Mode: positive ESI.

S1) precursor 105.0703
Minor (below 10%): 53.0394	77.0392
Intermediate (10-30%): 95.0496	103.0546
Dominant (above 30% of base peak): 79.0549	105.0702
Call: Mass differences fit C2H4 to 77.0392. Main product ions: 79.0549 C6H7+, 77.0392 C6H5+. Ion formula C8H9+; adduct and structure open. Collision energy 27.5.

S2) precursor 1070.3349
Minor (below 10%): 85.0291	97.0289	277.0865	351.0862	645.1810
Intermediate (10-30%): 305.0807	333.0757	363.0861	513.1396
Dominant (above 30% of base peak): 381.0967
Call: Peaks explained: 513.1396 C26H25O11+, 381.0967 C21H17O7+. Ion C47H60NO27+, likely [M+NH4]+ of C47H56O27; structure open. Collision energy 27.5.

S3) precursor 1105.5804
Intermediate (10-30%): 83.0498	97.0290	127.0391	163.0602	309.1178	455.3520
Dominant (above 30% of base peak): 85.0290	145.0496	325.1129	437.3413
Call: Tentatively CC1OC(OC2CCC3(C)C(CCC4(C)C3C=CC35OCC6(CCC(C)(C)CC63)C(OC3OC(CO)C(O)C(O)C3O)CC45C)C2(C)CO)C(OC2OC(CO)C(O)C(O)C2O)C(OC2OC(CO)C(O)C(O)C2O)C1O or a related isomer (C54H88O23, [M+H]+). Likely class: Prenol lipids. Collision energy 27.5.

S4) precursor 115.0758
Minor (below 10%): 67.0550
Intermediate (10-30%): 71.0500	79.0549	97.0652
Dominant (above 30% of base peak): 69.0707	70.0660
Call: Mass differences fit H2O to 97.0652, 2 H2O to 79.0549, CH2O2 to 69.0707. Small ions: 97.0652 C6H9O+. Collision energy 27.5.

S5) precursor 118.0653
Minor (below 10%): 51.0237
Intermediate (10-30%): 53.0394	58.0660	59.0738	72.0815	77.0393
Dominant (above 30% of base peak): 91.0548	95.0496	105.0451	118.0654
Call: Mass differences fit HCN to 91.0548. Ion formula C8H8N+; adduct and structure open. Collision energy 27.5.

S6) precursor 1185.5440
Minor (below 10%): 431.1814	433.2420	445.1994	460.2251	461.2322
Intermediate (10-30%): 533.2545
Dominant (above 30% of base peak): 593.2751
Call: Best ion formula, uncertain: C70H73N8O10+. Much of the strong signal is not assigned to this ion. Collision energy 27.5.

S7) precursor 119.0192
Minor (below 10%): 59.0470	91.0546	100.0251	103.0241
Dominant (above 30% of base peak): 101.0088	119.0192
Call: Mass differences fit H2O to 101.0088. Collision energy 27.5.

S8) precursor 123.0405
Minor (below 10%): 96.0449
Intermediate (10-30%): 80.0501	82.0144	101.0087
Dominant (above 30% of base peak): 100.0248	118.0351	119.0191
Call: Probably not a sample metabolite as such: magnesium adduct ion, MgC4H7N2O+. Collision energy 27.5.

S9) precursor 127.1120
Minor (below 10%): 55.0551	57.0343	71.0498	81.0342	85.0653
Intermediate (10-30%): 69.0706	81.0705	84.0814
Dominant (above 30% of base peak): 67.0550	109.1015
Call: Mass differences fit H2O to 109.1015, C2H6O to 81.0705. Small ions: 109.1015 C8H13+, 85.0653 C5H9O+, 84.0814 C5H10N+. Collision energy 27.5.

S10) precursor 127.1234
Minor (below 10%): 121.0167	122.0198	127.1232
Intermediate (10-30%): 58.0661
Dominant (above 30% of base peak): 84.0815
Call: Best ion formula, uncertain: C7H15N2+. This spectrum alone may not be enough to confirm it. Collision energy 27.5.

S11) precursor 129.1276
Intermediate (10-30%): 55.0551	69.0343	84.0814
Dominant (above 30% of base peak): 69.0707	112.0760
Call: Small ions: 84.0814 C5H10N+. Collision energy 27.5.

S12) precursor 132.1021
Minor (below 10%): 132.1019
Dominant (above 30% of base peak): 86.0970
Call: Mass differences fit CH2O2 to 86.0970. Tentatively Leucine, CC(C)CC(N)C(=O)O or a related isomer (C6H13NO2, [M+H]+). Likely class: Carboxylic acids and derivatives. Collision energy 27.5.
Structure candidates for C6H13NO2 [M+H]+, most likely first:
- Leucine, CC(C)CC(N)C(=O)O (0.56)
- Isoleucine, CCC(C)C(N)C(=O)O (0.08)
- not listed (0.36)

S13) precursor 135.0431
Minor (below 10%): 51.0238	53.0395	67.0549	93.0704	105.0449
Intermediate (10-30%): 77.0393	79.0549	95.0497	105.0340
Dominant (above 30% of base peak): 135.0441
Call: Small ions: 105.0449 C6H5N2+, 95.0497 C6H7O+. Collision energy 27.5.

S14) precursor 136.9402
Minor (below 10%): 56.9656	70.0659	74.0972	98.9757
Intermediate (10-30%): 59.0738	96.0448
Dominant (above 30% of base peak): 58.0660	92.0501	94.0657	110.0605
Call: No confident match or formula. Collision energy 27.5.

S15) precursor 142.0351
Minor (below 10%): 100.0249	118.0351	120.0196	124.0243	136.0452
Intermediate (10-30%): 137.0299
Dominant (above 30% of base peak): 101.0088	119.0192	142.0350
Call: Probably not a sample metabolite as such: magnesium adduct ion, MgC4H8NO3+. Collision energy 27.5.

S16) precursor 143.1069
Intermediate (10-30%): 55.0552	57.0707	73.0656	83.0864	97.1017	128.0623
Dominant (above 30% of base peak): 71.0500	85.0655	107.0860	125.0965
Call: Mass differences fit H2O to 125.0965, 2 H2O to 107.0860, CH2O2 to 97.1017, C2H4O2 to 83.0864. Ion C8H15O2+, likely [M+H]+ of C8H14O2; structure open. Collision energy 27.5.

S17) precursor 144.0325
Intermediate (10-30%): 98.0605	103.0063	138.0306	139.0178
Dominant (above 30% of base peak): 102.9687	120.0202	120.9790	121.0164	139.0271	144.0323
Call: No confident match or formula. Collision energy 27.5.

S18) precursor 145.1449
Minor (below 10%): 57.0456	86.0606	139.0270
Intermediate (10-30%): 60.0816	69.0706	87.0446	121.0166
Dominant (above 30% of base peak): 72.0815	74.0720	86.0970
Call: Best ion formula, uncertain: C6H17N4+. This spectrum alone may not be enough to confirm it. Collision energy 27.5.
Structure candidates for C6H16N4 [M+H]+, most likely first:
- N6-Methylagmatine, CNC(=N)NCCCCN (0.24)
- not listed (0.76)

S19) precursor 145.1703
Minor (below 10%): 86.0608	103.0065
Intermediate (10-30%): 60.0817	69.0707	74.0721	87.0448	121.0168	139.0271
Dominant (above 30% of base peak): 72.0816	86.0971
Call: Mass differences fit C3H9N to 86.0971. Best ion formula, uncertain: C8H21N2+. This spectrum alone may not be enough to confirm it. Collision energy 27.5.
Structure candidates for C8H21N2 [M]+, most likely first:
- C[N+](C)(C)CCCCCN (0.32)
- not listed (0.68)

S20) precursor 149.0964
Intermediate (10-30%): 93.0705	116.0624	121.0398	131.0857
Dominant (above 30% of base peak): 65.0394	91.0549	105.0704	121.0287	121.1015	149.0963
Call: Mass differences fit H2O to 131.0857, CO to 121.1015. Ion formula C10H13O+; adduct and structure open. Collision energy 27.5.

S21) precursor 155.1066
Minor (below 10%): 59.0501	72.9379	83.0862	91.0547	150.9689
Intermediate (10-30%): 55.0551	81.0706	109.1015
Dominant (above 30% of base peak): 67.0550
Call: Mass differences fit CH2O2 to 109.1015. Ion C9H15O2+, likely [M+H]+ of C9H14O2; structure open. Collision energy 27.5.

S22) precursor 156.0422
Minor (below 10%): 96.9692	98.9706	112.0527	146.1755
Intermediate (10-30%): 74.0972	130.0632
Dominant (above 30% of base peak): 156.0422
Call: Mass differences fit CO2 to 112.0527, C3H9N to 96.9692. Collision energy 27.5.

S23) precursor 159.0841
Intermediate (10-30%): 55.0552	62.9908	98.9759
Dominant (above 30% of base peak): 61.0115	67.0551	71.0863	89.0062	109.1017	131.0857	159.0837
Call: Best ion formula, uncertain: C8H15OS+. Collision energy 27.5.

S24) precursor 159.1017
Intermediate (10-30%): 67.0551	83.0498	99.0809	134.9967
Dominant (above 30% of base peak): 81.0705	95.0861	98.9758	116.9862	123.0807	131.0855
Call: Mass differences fit 2 H2O to 123.0807, C2H4O2 to 99.0809, CH2O2 + H2O to 95.0861. Ion C8H15O3+, likely [M+H]+ of C8H14O3; structure open. Collision energy 27.5.

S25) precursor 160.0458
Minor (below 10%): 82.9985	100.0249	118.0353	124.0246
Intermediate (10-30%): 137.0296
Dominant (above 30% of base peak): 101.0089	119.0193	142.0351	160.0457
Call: Probably not a sample metabolite as such: magnesium adduct ion, MgC4H10NO4+. Collision energy 27.5.

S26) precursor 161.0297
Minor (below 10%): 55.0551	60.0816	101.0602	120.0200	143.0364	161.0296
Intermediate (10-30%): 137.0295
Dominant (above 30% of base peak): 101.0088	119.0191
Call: Probably not a sample metabolite as such: magnesium adduct ion, MgC4H9O5+. Collision energy 27.5.

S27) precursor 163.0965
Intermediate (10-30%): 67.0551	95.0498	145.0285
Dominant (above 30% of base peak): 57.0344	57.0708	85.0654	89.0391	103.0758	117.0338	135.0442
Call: Mass differences fit C2H4O2 to 103.0758. Ion C7H15O4+, likely [M+H]+ of C7H14O4; structure open. Collision energy 27.5.

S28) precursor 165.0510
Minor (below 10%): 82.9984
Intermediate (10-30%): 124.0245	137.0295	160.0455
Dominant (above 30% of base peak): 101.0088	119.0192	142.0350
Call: Probably not a sample metabolite as such: magnesium adduct ion, MgC6H9N2O2+. Collision energy 27.5.

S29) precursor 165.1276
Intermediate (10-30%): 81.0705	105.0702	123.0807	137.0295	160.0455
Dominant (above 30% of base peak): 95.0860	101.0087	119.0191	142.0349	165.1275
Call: Mass differences fit C3H6 to 123.0807. Ion formula C11H17O+; adduct and structure open. Collision energy 27.5.

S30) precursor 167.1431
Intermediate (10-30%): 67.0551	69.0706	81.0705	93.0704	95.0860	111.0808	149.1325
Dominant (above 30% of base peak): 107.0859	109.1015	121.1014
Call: Mass differences fit H2O to 149.1325, C2H6O to 121.1014, C4H8 to 111.0808. Ion C11H19O+, likely [M+H]+ of C11H18O; structure open. Collision energy 27.5.
Structure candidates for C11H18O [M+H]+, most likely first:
- 2,6,6-Trimethyl-1-cyclohexene-1-acetaldehyde, CC1=C(CC=O)C(C)(C)CCC1 (0.39)
- 3-(2,2,3-trimethylcyclopent-3-en-1-yl)propanal, CC1=CCC(CCC=O)C1(C)C (0.06)
- 1-[(1R,2S)-1,2,4-trimethylcyclohex-3-en-1-yl]ethanone, CC(=O)C1(C)CCC(C)=CC1C (0.05)
- 2-(3,5,5-trimethylcyclohex-2-en-1-yl)acetaldehyde, CC1=CC(CC=O)CC(C)(C)C1 (0.04)
- CC(C)=CC1C(CC=O)C1(C)C (0.04)
- not listed (0.42)

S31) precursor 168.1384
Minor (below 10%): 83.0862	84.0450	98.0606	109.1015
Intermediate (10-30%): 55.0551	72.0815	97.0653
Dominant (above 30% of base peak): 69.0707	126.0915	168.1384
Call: Mass differences fit C3H6 to 126.0915. Ion C10H18NO+, likely [M+H]+ of C10H17NO; structure open. Collision energy 27.5.

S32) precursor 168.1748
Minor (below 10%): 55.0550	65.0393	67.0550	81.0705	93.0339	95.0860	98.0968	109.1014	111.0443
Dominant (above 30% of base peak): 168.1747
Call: Mass differences fit C3H9N to 109.1014. Ion C11H22N+, likely [M+H]+ of C11H21N; structure open. Collision energy 27.5.

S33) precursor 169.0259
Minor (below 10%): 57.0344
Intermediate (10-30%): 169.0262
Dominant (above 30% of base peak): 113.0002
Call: Best ion formula, uncertain: C4H10O5P+. Likely class: Organic phosphoric acids and derivatives. Collision energy 27.5.

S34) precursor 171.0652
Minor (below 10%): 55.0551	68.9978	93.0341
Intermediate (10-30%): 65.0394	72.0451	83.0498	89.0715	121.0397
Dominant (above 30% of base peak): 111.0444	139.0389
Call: Mass differences fit CH4O to 139.0389, C2H4O2 to 111.0444. Ion C8H11O4+, likely [M+H]+ of C8H10O4; structure open. Collision energy 27.5.

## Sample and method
Organism listed for the study: Rostellularia procumbens
MS platform: Q Exactive
Study: Reference metabolome of Rostellularia procumbens, several tissues, redundant spectra removed
